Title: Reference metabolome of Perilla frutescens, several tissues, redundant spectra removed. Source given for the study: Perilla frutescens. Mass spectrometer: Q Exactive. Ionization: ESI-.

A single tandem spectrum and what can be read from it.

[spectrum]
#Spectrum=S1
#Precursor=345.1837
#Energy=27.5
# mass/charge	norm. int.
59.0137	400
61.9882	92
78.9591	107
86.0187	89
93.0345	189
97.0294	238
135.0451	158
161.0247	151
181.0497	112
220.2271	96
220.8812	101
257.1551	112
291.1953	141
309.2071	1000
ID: Losses from the precursor: HCl to 309.2071. Main product ions: 309.2071 C18H29O4-, 135.0451 C8H7O2-, 97.0294 C5H5O2-, 93.0345 C6H5O-, 78.9591 CClO2-, 59.0137 C2H3O2-. Tentative composition C18H30ClO4-.
